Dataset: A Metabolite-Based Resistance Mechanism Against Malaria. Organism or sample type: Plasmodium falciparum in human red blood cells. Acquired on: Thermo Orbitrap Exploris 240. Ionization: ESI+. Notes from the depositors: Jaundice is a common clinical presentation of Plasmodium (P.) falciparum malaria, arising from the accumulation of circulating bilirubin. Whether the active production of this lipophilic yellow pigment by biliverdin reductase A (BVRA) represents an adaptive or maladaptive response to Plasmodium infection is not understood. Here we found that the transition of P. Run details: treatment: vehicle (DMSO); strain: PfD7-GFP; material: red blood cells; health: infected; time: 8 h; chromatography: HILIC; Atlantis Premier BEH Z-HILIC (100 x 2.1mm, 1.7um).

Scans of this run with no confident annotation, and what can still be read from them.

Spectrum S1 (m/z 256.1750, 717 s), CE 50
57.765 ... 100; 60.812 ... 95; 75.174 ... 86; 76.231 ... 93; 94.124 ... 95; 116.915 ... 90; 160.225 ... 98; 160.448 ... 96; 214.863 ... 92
Ion formula probably C10H26NO6+. This ion alone may not settle the call. Some main peaks are unassigned, so the spectrum may be mixed.

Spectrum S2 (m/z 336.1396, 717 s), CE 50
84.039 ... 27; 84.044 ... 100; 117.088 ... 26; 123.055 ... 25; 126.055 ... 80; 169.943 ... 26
[M+H]+ of C12H21N3O8; best candidate, uncertain: Aspartylglycosamine, CC(=O)NC1C(NC(=O)CC(N)C(=O)O)OC(CO)C(O)C1O. (p = 0.54).
Assigned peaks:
  126.055 C6H8NO2+
  123.055 C6H7N2O+
  84.044 C4H6NO+
Possible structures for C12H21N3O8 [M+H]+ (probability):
  Aspartylglycosamine, CC(=O)NC1C(NC(=O)CC(N)C(=O)O)OC(CO)C(O)C1O 54%
  other 46%

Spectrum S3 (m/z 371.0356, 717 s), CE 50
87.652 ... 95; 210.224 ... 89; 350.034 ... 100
Ion formula C10H13N4NaO8P+; adduct and structure open. This scan alone may not settle the call. Some main peaks are unassigned, so the spectrum may be mixed.

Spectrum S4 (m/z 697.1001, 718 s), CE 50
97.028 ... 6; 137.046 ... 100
Ion formula C20H27N8O16P2+; adduct and structure open. This scan alone may not settle the call. (p = 0.97).
Assigned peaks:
  137.046 C5H5N4O+
  97.028 C5H5O2+
Possible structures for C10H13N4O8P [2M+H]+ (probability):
  Inosine-5'-monophosphate, O=c1nc[nH]c2c1ncn2C1OC(COP(=O)(O)O)C(O)C1O 30%
  other 70%

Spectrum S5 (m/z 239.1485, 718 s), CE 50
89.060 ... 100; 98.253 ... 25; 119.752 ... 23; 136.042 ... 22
Ion formula C10H23O6+; adduct and structure open. This scan alone may not settle the call. (p = 0.97).
Assigned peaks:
  89.060 C4H9O2+
Possible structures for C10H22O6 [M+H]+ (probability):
  pentaethylene glycol, OCCOCCOCCOCCOCCO 41%
  other 59%

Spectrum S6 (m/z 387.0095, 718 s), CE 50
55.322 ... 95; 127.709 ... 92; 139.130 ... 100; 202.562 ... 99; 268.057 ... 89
Ion formula C10H13KN4O8P+; adduct and structure open. This ion alone may not settle the call. Some main peaks are unassigned, so the spectrum may be mixed.

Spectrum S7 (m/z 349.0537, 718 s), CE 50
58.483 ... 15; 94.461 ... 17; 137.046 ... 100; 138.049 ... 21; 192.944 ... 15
Tentatively Inosine-5'-monophosphate, O=c1nc[nH]c2c1ncn2C1OC(COP(=O)(O)O)C(O)C1O or a related isomer (C10H13N4O8P, [M+H]+). (p = 0.64).
Assigned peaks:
  137.046 C5H5N4O+
Possible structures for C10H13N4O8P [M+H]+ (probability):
  Inosine-5'-monophosphate, O=c1nc[nH]c2c1ncn2C1OC(COP(=O)(O)O)C(O)C1O 43%
  Inosine 2'-phosphate, O=c1nc[nH]c2c1ncn2C1OC(CO)C(O)C1OP(=O)(O)O 4%
  inosine 3'-monophosphate, O=P(O)(O)OC1C(CO)OC(n2cnc3c(O)ncnc32)C1O 3%
  other 50%

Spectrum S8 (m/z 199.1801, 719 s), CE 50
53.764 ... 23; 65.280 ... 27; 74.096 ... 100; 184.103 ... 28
Ion C11H23N2O+, likely [M+H]+ of C11H22N2O; structure open. Class: Organic carbonic acids and derivatives. This scan alone may not settle the call. (p = 0.89).
Assigned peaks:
  74.096 C4H12N+
Possible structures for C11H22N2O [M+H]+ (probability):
  3-cyclohexyl-1,1-diethylurea, CCN(CC)C(=O)NC1CCCCC1 18%
  other 82%

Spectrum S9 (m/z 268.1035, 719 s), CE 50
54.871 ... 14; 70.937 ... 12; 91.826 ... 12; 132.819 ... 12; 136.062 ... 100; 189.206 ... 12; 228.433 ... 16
Ion formula C10H14N5O4+; adduct and structure open. (p = 0.96).
Assigned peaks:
  136.062 C5H6N5+
Possible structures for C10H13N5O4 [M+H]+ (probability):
  2-(hydroxymethyl)-5-(2-imino-1H-purin-9-yl)oxolane-3,4-diol, N=c1nc2c(c[nH]1)ncn2C1OC(CO)C(O)C1O 21%
  Adenosine, Nc1ncnc2c1ncn2C1OC(CO)C(O)C1O 5%
  2-(6-aminopurin-9-yl)oxane-3,4,5-triol, Nc1ncnc2c1ncn2C1OCC(O)C(O)C1O 5%
  other 69%

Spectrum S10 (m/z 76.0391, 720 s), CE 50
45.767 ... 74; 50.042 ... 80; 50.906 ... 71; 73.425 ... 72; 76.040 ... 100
Ion formula probably C2H6NO2+. This scan alone may not settle the call. Some main peaks are unassigned, so the spectrum may be mixed.

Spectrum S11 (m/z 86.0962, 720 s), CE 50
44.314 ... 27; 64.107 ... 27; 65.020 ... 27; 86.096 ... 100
Ion formula C5H12N+; adduct and structure open. This ion alone may not settle the call.

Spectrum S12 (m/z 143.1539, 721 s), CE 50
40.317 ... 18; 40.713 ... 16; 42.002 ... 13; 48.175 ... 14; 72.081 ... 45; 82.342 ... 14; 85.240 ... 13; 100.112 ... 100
Ion C8H19N2+, likely [M+H]+ of C8H18N2; structure open. (p = 0.82).
Assigned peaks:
  100.112 C6H14N+
  72.081 C4H10N+

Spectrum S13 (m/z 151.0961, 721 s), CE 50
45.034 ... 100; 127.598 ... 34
Likely Triethylene glycol, OCCOCCOCCO (C6H14O4, [M+H]+). Class: Organooxygen compounds. This scan alone may not settle the call. (p = 0.72).
Assigned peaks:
  45.034 C2H5O+
Possible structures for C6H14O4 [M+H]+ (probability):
  Triethylene glycol, OCCOCCOCCO 72%
  other 28%

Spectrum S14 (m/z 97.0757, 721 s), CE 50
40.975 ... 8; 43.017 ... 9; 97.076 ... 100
Ion formula C5H9N2+; adduct and structure open. This scan alone may not settle the call.

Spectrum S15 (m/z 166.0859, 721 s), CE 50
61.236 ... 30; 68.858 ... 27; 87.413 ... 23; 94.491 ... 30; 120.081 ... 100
Ion formula C9H12NO2+; adduct and structure open. This scan alone may not settle the call. Some main peaks are unassigned, so the spectrum may be mixed.
